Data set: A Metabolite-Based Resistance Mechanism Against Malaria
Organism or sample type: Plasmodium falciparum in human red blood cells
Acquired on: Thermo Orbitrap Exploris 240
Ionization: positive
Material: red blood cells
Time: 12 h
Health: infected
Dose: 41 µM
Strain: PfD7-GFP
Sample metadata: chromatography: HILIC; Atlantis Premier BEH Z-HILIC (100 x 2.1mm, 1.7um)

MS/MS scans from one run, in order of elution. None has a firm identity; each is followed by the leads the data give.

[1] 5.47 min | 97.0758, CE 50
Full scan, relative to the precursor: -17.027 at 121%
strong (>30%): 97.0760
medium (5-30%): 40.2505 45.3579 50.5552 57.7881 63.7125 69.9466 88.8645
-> Composition C5H9N2+; not identified further. This scan alone may not settle the call.

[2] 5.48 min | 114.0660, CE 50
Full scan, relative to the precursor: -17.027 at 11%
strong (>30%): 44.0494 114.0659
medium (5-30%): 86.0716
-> Likely Creatinine, CN1CC(=O)NC1=N (C4H7N3O, [M+H]+). Estimated probability 0.85.
Annotated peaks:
- 114.0659 C4H8N3O+ (precursor)
- 86.0716 C3H8N3+
- 44.0494 C2H6N+
Candidates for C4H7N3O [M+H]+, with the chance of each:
- Creatinine, CN1CC(=O)NC1=N: 0.85
- none of these: 0.15

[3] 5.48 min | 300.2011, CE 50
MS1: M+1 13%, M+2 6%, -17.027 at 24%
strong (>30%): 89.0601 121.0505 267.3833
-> Best ion formula, uncertain: C12H30NO7+. This ion alone may not settle the call.

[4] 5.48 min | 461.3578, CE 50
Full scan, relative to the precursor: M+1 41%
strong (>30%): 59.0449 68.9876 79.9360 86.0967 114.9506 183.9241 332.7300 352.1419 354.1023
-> Composition C24H49N2O6+; not identified further. This scan alone may not settle the call. Much of the strong signal is not assigned to this ion.

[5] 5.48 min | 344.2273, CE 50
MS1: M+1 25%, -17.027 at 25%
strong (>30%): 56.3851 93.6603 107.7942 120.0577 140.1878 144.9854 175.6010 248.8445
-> Best ion formula, uncertain: C14H34NO8+. This scan alone may not settle the call. Much of the strong signal is not assigned to this ion.

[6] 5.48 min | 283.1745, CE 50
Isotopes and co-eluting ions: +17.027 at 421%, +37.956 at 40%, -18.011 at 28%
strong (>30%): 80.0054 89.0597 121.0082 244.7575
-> Tentatively Hexaethylene glycol, OCCOCCOCCOCCOCCOCCO or a related isomer (C12H26O7, [M+H]+). Much of the strong signal is not assigned to this ion.

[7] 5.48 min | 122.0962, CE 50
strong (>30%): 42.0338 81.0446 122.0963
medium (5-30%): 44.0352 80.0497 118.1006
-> Ion C8H12N+, likely [M+H]+ of C8H11N; structure open. The spectrum may be mixed.

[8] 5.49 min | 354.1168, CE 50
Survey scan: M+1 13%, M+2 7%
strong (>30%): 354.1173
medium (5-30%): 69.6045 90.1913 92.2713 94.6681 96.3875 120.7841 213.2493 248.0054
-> Composition C12H21KN5O5+; not identified further. This ion alone may not settle the call. Much of the strong signal is not assigned to this ion.

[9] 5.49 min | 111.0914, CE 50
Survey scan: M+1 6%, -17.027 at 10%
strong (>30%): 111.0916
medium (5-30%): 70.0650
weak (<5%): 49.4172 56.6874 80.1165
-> Composition C6H11N2+; not identified further. This scan alone may not settle the call. Estimated probability 0.97.
Annotated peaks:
- 111.0916 C6H11N2+ (precursor)
- 70.0650 C4H8N+

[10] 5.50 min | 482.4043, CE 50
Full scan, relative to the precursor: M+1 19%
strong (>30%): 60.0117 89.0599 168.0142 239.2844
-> Best ion formula, uncertain: C25H56NO7+. This scan alone may not settle the call.

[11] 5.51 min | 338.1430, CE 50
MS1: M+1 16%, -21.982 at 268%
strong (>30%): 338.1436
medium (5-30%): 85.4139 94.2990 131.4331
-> Composition C12H21N5NaO5+; not identified further. This scan alone may not settle the call.

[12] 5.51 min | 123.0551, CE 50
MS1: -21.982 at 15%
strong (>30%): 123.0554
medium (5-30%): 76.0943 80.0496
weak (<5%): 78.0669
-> Ion C6H7N2O+, likely [M+H]+ of C6H6N2O; structure open. Estimated probability 0.87.
Annotated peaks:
- 123.0554 C6H7N2O+ (precursor)
- 80.0496 C5H6N+
Candidates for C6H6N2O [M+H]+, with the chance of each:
- Nicotinamide, NC(=O)c1cccnc1: 0.43
- Isonicotinamide, NC(=O)c1ccncc1: 0.10
- 4H-pyrrolo[1,2-e][1,2,5]oxadiazine, C1=NOc2cccn2C1: 0.07
- none of these: 0.40

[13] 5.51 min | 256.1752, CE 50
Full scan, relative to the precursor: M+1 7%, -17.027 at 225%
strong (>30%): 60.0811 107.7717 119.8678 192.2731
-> Best ion formula, uncertain: C10H26NO6+. This ion alone may not settle the call. Much of the strong signal is not assigned to this ion.

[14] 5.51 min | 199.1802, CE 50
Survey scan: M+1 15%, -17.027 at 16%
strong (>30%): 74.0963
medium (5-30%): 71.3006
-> Ion C11H23N2O+, likely [M+H]+ of C11H22N2O; structure open. This scan alone may not settle the call. Estimated probability 0.89.
Annotated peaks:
- 74.0963 C4H12N+
Candidates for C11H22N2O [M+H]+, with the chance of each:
- 3-cyclohexyl-1,1-diethylurea, CCN(CC)C(=O)NC1CCCCC1: 0.18
- none of these: 0.82

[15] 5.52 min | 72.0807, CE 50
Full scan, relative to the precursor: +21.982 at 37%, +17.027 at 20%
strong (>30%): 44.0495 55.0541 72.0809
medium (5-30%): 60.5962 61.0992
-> Ion C4H10N+, likely [M+H]+ of C4H9N; structure open. Estimated probability 0.88.
Annotated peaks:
- 72.0809 C4H10N+ (precursor)
- 55.0541 C4H7+
- 44.0495 C2H6N+
Candidates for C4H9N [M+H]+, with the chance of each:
- Pyrrolidine, C1CCNC1: 0.34
- butan-1-imine, CCCC=N: 0.03
- none of these: 0.63

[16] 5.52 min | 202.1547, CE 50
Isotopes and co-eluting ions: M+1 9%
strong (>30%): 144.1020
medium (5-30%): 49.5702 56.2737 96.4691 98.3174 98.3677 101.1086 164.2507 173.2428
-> Composition C9H20N3O2+; not identified further. This scan alone may not settle the call. Estimated probability 0.96.
Annotated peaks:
- 144.1020 C7H14NO2+

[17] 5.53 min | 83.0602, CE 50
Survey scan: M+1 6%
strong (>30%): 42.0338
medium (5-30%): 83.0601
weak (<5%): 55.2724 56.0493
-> Composition C4H7N2+; not identified further. Estimated probability 0.99.
Annotated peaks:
- 83.0601 C4H7N2+ (precursor)
- 42.0338 C2H4N+

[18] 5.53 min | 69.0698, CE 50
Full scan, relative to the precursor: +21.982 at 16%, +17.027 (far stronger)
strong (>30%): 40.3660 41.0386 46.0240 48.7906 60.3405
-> Best ion formula, uncertain: C5H9+. Possibly formed in the source.

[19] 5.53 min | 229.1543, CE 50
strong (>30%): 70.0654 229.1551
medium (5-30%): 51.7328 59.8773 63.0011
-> Composition C11H21N2O3+; not identified further. This scan alone may not settle the call.
